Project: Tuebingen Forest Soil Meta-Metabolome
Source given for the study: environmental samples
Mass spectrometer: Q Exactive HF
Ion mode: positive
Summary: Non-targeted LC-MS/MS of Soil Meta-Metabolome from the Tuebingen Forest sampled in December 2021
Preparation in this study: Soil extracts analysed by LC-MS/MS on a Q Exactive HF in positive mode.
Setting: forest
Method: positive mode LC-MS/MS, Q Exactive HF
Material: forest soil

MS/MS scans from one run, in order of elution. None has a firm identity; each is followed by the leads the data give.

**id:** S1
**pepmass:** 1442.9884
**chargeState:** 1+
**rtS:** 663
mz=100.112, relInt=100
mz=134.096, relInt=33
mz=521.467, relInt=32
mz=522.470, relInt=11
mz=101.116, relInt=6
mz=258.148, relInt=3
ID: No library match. Formula: undetermined. By mass alone: 134.096 C9H12N+, 100.112 C6H14N+.

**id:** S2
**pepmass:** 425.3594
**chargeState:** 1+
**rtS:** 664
mz=425.359, relInt=100, label=C24H50NaO4+ (precursor)
mz=74.097, relInt=10
mz=89.060, relInt=6
mz=133.086, relInt=3
mz=57.070, relInt=2, label=C4H9+
mz=71.086, relInt=2, label=C5H11+
mz=83.086, relInt=1, label=C6H11+
mz=95.086, relInt=1, label=C7H11+
mz=69.070, relInt=1, label=C5H9+
mz=265.090, relInt=1
mz=85.101, relInt=1, label=C6H13+
mz=99.886, relInt=1
mz=229.044, relInt=1
ID: Composition C24H50NaO4+; not identified further. Another ion of the same compound would help confirm this. Estimated probability 0.96.

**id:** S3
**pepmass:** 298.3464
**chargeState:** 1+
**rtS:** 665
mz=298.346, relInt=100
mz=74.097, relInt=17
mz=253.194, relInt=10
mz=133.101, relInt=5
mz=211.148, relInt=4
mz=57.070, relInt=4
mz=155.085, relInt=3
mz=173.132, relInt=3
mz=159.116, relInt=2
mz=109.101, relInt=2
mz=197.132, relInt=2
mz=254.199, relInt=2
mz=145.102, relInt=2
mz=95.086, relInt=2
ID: Composition C20H44N+; not identified further.

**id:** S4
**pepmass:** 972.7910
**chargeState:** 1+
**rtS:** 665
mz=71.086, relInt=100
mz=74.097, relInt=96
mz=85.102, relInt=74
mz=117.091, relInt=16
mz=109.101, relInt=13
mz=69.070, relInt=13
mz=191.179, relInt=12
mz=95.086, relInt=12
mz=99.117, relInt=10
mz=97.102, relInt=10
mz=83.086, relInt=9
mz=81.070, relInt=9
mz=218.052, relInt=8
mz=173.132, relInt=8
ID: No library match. Formula: undetermined. By mass alone: 173.132 C13H17+, 117.091 C6H13O2+, 109.101 C8H13+, 99.117 C7H15+, 97.102 C7H13+, 95.086 C7H11+, 85.102 C6H13+, 83.086 C6H11+, 81.070 C6H9+, 74.097 C4H12N+, 71.086 C5H11+, 69.070 C5H9+.

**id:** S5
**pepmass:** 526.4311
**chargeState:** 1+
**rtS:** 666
mz=89.060, relInt=100
mz=133.086, relInt=55
mz=74.097, relInt=19
mz=526.439, relInt=11, label=C27H60NO8+ (precursor)
mz=177.112, relInt=10
mz=250.254, relInt=9, label=C17H32N+
mz=327.200, relInt=7
mz=57.070, relInt=5, label=C4H9+
mz=95.085, relInt=5, label=C7H11+
mz=71.086, relInt=4, label=C5H11+
mz=469.397, relInt=4
mz=134.089, relInt=4
mz=69.070, relInt=4
mz=90.063, relInt=3
ID: Tentative composition C27H60NO8+. Estimated probability 0.62.
Candidates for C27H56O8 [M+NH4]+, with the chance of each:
  CCCCCCCCCCCCCOCCOCCOCCOCCOCCOCCOCCO, p=0.24
  CC(C)CCCCCCCCCCOCCOCCOCCOCCOCCOCCOCCO, p=0.03
  CCCCCCCCCCCC(C)OCCOCCOCCOCCOCCOCCOCCO (in silico), p=0.03
  none of these, p=0.70

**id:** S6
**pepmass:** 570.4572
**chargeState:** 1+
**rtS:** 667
mz=89.060, relInt=100, label=C4H9O2+
mz=133.086, relInt=47
mz=74.097, relInt=24
mz=191.180, relInt=11, label=C14H23+
mz=177.112, relInt=10, label=C8H17O4+
mz=151.061, relInt=10, label=C5H11O5+
mz=95.086, relInt=9, label=C7H11+
mz=57.071, relInt=9, label=C4H9+
mz=81.070, relInt=8, label=C6H9+
mz=109.101, relInt=7, label=C8H13+
mz=71.086, relInt=6, label=C5H11+
mz=107.086, relInt=5, label=C8H11+
mz=121.101, relInt=5
mz=87.044, relInt=5, label=C4H7O2+
ID: Tentative composition C29H64NO9+. A better scan would help confirm this. Estimated probability 0.82.

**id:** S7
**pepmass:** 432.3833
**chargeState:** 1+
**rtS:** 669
mz=432.383, relInt=100, label=C28H50NO2+ (precursor)
mz=92.050, relInt=41, label=C6H6N+
mz=110.060, relInt=11, label=C6H8NO+
mz=74.097, relInt=6, label=C4H12N+
mz=217.792, relInt=5
mz=57.071, relInt=2, label=C4H9+
mz=93.053, relInt=2
mz=94.066, relInt=2, label=C6H8N+
mz=93.058, relInt=2
mz=65.039, relInt=2
ID: A weak lead: FA 22:0 ester of 3-pyridinemethanol, C28H49NO2, [M+H]+. Estimated probability 0.51.

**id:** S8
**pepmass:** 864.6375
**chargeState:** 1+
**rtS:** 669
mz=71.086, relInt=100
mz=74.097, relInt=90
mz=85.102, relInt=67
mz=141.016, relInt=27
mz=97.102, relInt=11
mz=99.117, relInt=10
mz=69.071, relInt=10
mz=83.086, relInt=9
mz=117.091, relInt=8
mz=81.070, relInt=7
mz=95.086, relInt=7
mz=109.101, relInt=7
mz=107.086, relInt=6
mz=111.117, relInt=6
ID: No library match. Formula: undetermined. By mass alone: 117.091 C6H13O2+, 111.117 C8H15+, 109.101 C8H13+, 107.086 C8H11+, 99.117 C7H15+, 97.102 C7H13+, 95.086 C7H11+, 85.102 C6H13+, 83.086 C6H11+, 81.070 C6H9+, 74.097 C4H12N+, 71.086 C5H11+.

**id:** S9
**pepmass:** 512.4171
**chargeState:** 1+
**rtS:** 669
mz=89.060, relInt=100, label=C4H9O2+
mz=133.086, relInt=59
mz=74.097, relInt=28
mz=512.419, relInt=18, label=C26H58NO8+ (precursor)
mz=57.071, relInt=11, label=C4H9+
mz=177.112, relInt=10, label=C8H17O4+
mz=71.086, relInt=9, label=C5H11+
mz=327.200, relInt=6
mz=303.348, relInt=5
mz=81.071, relInt=5, label=C6H9+
mz=95.086, relInt=5, label=C7H11+
mz=55.055, relInt=4, label=C4H7+
mz=69.070, relInt=4, label=C5H9+
mz=134.089, relInt=4
ID: Tentative composition C26H58NO8+. Estimated probability 0.89.

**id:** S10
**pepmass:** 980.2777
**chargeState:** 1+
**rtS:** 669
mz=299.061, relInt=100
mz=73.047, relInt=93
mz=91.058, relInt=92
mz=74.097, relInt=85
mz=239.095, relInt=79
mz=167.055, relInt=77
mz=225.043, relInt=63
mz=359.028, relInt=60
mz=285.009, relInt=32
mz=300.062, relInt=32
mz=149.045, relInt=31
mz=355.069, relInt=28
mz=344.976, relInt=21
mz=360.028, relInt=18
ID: Reads as siloxane background ion. Estimated probability 0.95.

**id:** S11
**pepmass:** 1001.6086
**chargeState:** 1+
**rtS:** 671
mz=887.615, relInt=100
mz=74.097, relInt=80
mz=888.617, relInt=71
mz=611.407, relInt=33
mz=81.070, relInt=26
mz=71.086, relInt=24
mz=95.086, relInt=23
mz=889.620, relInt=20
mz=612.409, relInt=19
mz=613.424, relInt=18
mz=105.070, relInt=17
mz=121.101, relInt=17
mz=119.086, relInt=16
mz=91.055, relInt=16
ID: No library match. Formula: undetermined. By mass alone: 119.086 C9H11+, 105.070 C8H9+, 95.086 C7H11+, 91.055 C7H7+, 81.070 C6H9+, 74.097 C4H12N+, 71.086 C5H11+.

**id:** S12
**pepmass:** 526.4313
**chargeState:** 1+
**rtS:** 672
mz=89.060, relInt=100
mz=133.086, relInt=46
mz=74.097, relInt=16
mz=177.112, relInt=11
mz=526.438, relInt=8, label=C27H60NO8+ (precursor)
mz=57.071, relInt=7, label=C4H9+
mz=250.253, relInt=6, label=C17H32N+
mz=327.201, relInt=6
mz=95.086, relInt=6, label=C7H11+
mz=469.402, relInt=5
mz=69.071, relInt=5, label=C5H9+
mz=81.070, relInt=4, label=C6H9+
mz=90.063, relInt=4
mz=71.086, relInt=4, label=C5H11+
ID: Tentative composition C27H60NO8+. Estimated probability 0.62.
Candidates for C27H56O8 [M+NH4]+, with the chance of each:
  CCCCCCCCCCCCCOCCOCCOCCOCCOCCOCCOCCO, p=0.24
  CC(C)CCCCCCCCCCOCCOCCOCCOCCOCCOCCOCCO, p=0.03
  CCCCCCCCCCCC(C)OCCOCCOCCOCCOCCOCCOCCO (in silico), p=0.03
  none of these, p=0.70

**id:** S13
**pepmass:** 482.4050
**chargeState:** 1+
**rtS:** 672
mz=89.060, relInt=100
mz=133.086, relInt=42
mz=177.112, relInt=13
mz=283.175, relInt=12, label=C12H27O7+
mz=74.097, relInt=11
mz=57.071, relInt=7, label=C4H9+
mz=71.086, relInt=5, label=C5H11+
mz=90.063, relInt=4
mz=303.320, relInt=3
ID: Likely formula C25H52O7 ([M+NH4]+, ion C25H56NO7+). Estimated probability 0.86.
Candidates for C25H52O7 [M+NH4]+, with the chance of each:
  CCCCCCCCCCCCCOCCOCCOCCOCCOCCOCCO, p=0.15
  CCCCCCCCCCCC(C)OCCOCCOCCOCCOCCOCCO (in silico), p=0.08
  none of these, p=0.77

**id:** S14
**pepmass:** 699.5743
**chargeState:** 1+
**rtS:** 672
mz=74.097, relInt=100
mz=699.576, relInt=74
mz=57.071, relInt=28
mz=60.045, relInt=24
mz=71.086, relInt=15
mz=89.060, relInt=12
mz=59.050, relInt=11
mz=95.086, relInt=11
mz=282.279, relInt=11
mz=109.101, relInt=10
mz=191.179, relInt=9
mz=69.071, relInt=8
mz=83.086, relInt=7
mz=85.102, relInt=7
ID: Tentative composition C39H80NaO8+. Another ion of the same compound would help confirm this.

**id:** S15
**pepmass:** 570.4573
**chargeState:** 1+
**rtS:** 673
mz=89.060, relInt=100, label=C4H9O2+
mz=133.086, relInt=54
mz=74.097, relInt=15
mz=177.112, relInt=13, label=C8H17O4+
mz=191.180, relInt=11, label=C14H23+
mz=81.071, relInt=10, label=C6H9+
mz=95.086, relInt=8, label=C7H11+
mz=57.070, relInt=8, label=C4H9+
mz=109.101, relInt=7, label=C8H13+
mz=121.101, relInt=6
mz=69.070, relInt=6, label=C5H9+
mz=173.132, relInt=6
mz=303.314, relInt=5
mz=90.063, relInt=5
ID: Tentative composition C29H64NO9+. Likely class: Organooxygen compounds. Estimated probability 0.83.
Candidates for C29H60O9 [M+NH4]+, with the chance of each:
  CCCCCCCCCCCCCOCCOCCOCCOCCOCCOCCOCCOCCO, p=0.19
  none of these, p=0.81

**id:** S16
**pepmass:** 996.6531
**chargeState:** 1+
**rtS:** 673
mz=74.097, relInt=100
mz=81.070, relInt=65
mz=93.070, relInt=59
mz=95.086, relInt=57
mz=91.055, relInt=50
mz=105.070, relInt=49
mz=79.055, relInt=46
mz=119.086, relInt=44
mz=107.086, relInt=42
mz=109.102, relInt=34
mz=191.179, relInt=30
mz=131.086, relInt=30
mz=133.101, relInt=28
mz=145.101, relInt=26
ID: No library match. Formula: undetermined. By mass alone: 145.101 C11H13+, 131.086 C10H11+, 119.086 C9H11+, 109.102 C8H13+, 107.086 C8H11+, 105.070 C8H9+, 95.086 C7H11+, 93.070 C7H9+, 91.055 C7H7+, 81.070 C6H9+, 79.055 C6H7+, 74.097 C4H12N+.

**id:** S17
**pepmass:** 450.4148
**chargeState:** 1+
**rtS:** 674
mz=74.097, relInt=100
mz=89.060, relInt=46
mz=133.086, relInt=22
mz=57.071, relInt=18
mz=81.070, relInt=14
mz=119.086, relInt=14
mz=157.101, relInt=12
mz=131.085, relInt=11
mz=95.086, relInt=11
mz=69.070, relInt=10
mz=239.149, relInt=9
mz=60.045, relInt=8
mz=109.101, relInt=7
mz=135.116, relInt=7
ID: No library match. Formula: undetermined. By mass alone: 157.101 C12H13+, 131.085 C10H11+, 119.086 C9H11+, 109.101 C8H13+, 95.086 C7H11+, 89.060 C4H9O2+, 81.070 C6H9+, 74.097 C4H12N+, 69.070 C5H9+, 60.045 C2H6NO+.

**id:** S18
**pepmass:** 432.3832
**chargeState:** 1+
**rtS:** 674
mz=432.383, relInt=100, label=C28H50NO2+ (precursor)
mz=98.985, relInt=57
mz=92.050, relInt=45, label=C6H6N+
mz=71.086, relInt=11, label=C5H11+
mz=110.060, relInt=11, label=C6H8NO+
mz=57.071, relInt=10, label=C4H9+
mz=74.097, relInt=9, label=C4H12N+
mz=217.789, relInt=4
mz=93.058, relInt=3
mz=93.053, relInt=3
mz=89.060, relInt=2
mz=65.039, relInt=2
ID: Likely formula C28H49NO2 ([M+H]+, ion C28H50NO2+). Estimated probability 0.90.
Candidates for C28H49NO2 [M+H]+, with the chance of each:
  pyridin-3-ylmethyl docosanoate, CCCCCCCCCCCCCCCCCCCCCC(=O)OCc1cccnc1, p=0.23
  none of these, p=0.77

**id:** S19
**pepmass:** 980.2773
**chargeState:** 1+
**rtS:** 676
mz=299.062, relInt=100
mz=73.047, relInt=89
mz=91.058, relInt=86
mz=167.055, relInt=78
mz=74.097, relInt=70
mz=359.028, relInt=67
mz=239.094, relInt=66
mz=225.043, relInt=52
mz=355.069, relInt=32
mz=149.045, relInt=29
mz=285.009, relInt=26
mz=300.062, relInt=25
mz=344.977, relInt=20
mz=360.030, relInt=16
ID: Reads as siloxane background ion. Estimated probability 0.95.

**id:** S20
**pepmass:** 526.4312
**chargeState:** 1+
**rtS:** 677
mz=89.060, relInt=100
mz=133.086, relInt=47
mz=74.097, relInt=16
mz=191.180, relInt=11, label=C14H23+
mz=216.858, relInt=11
mz=177.112, relInt=11
mz=250.253, relInt=8, label=C17H32N+
mz=57.071, relInt=8, label=C4H9+
mz=327.200, relInt=7
mz=109.101, relInt=6, label=C8H13+
mz=71.086, relInt=6, label=C5H11+
mz=95.086, relInt=6, label=C7H11+
mz=216.885, relInt=5
mz=81.070, relInt=5, label=C6H9+
ID: Tentative composition C27H60NO8+. Estimated probability 0.62.
Candidates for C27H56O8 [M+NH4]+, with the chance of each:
  CCCCCCCCCCCCCOCCOCCOCCOCCOCCOCCOCCO, p=0.24
  CC(C)CCCCCCCCCCOCCOCCOCCOCCOCCOCCOCCO, p=0.03
  CCCCCCCCCCCC(C)OCCOCCOCCOCCOCCOCCOCCO (in silico), p=0.03
  none of these, p=0.70

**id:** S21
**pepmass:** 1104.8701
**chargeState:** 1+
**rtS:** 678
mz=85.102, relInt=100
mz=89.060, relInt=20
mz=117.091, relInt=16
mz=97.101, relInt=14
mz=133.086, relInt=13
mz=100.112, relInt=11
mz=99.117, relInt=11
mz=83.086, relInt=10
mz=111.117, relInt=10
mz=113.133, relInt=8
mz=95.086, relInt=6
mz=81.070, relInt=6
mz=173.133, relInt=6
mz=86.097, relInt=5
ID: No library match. Formula: undetermined. By mass alone: 173.133 C13H17+, 117.091 C6H13O2+, 113.133 C8H17+, 111.117 C8H15+, 100.112 C6H14N+, 99.117 C7H15+, 97.101 C7H13+, 95.086 C7H11+, 89.060 C4H9O2+, 85.102 C6H13+, 83.086 C6H11+, 81.070 C6H9+.

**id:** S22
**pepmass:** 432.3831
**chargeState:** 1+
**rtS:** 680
mz=432.383, relInt=100, label=C28H50NO2+ (precursor)
mz=92.050, relInt=41, label=C6H6N+
mz=110.060, relInt=10, label=C6H8NO+
mz=74.097, relInt=7, label=C4H12N+
mz=57.071, relInt=3, label=C4H9+
mz=303.341, relInt=3
mz=93.053, relInt=3
mz=90.977, relInt=2
mz=65.039, relInt=2, label=C5H5+
mz=93.058, relInt=2
mz=94.066, relInt=2, label=C6H8N+
mz=71.086, relInt=2, label=C5H11+
mz=85.101, relInt=2
mz=89.060, relInt=1
ID: A weak lead: FA 22:0 ester of 3-pyridinemethanol, C28H49NO2, [M+H]+. Estimated probability 0.51.

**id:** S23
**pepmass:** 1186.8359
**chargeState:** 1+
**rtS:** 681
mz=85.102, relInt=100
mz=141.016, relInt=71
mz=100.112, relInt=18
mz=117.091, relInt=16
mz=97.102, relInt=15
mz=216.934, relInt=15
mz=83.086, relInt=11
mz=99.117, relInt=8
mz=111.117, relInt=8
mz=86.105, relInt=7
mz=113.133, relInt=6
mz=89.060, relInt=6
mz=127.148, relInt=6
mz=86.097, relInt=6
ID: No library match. Formula: undetermined. By mass alone: 127.148 C9H19+, 117.091 C6H13O2+, 113.133 C8H17+, 111.117 C8H15+, 100.112 C6H14N+, 99.117 C7H15+, 97.102 C7H13+, 89.060 C4H9O2+, 86.097 C5H12N+, 85.102 C6H13+, 83.086 C6H11+.

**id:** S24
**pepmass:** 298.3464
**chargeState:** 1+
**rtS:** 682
mz=298.346, relInt=100, label=C20H44N+ (precursor)
mz=74.097, relInt=17, label=C4H12N+
mz=253.196, relInt=5
mz=57.071, relInt=5, label=C4H9+
mz=71.086, relInt=3, label=C5H11+
mz=133.101, relInt=3
mz=81.070, relInt=2
mz=155.085, relInt=2
mz=159.116, relInt=2
mz=123.117, relInt=2
mz=211.148, relInt=2
mz=95.086, relInt=2
mz=109.101, relInt=2
mz=147.117, relInt=2
ID: Composition C20H44N+; not identified further. Likely class: Organonitrogen compounds. A better scan would help confirm this. Estimated probability 0.96.

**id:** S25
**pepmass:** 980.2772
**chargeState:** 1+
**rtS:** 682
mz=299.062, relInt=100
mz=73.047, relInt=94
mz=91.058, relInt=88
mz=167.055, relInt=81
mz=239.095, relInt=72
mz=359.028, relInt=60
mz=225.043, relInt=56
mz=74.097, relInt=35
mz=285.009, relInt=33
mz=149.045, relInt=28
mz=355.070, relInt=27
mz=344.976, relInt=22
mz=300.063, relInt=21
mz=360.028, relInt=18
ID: Reads as siloxane background ion. Estimated probability 0.95.

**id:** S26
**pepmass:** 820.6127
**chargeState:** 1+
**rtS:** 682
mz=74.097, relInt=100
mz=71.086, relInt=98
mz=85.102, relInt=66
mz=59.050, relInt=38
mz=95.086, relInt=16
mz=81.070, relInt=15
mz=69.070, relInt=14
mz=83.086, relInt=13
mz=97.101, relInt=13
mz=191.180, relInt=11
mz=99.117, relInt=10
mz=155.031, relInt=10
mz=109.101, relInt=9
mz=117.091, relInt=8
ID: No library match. Formula: undetermined. By mass alone: 117.091 C6H13O2+, 109.101 C8H13+, 99.117 C7H15+, 97.101 C7H13+, 95.086 C7H11+, 85.102 C6H13+, 83.086 C6H11+, 81.070 C6H9+, 74.097 C4H12N+, 71.086 C5H11+, 69.070 C5H9+.

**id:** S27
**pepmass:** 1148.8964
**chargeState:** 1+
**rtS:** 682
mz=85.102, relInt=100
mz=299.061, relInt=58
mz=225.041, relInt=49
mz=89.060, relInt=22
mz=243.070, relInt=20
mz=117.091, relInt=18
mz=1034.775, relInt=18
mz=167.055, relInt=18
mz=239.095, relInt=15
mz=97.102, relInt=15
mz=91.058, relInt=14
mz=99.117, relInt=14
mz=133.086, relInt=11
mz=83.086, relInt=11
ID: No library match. Formula: undetermined. By mass alone: 117.091 C6H13O2+, 99.117 C7H15+, 97.102 C7H13+, 89.060 C4H9O2+, 85.102 C6H13+, 83.086 C6H11+.

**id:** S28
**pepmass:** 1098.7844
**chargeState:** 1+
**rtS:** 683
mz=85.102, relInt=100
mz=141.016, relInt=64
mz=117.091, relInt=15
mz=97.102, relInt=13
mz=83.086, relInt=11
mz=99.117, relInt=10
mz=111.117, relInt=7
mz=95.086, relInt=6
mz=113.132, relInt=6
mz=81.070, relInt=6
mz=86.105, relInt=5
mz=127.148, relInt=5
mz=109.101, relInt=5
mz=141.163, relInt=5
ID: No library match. Formula: undetermined. By mass alone: 127.148 C9H19+, 117.091 C6H13O2+, 113.132 C8H17+, 111.117 C8H15+, 99.117 C7H15+, 97.102 C7H13+, 95.086 C7H11+, 85.102 C6H13+, 83.086 C6H11+, 81.070 C6H9+.

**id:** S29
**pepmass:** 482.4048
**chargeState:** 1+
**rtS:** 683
mz=89.060, relInt=100
mz=133.086, relInt=43
mz=177.112, relInt=14
mz=283.175, relInt=14, label=C12H27O7+
mz=217.227, relInt=13
mz=74.097, relInt=11
mz=57.071, relInt=7, label=C4H9+
mz=71.086, relInt=4, label=C5H11+
mz=134.089, relInt=4
mz=90.064, relInt=3
mz=303.333, relInt=3
ID: Likely formula C25H52O7 ([M+NH4]+, ion C25H56NO7+). Estimated probability 0.89.
Candidates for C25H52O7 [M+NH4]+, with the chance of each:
  CCCCCCCCCCCCCOCCOCCOCCOCCOCCOCCO, p=0.28
  CCCCCCCCCCCC(C)OCCOCCOCCOCCOCCOCCO (in silico), p=0.06
  none of these, p=0.66
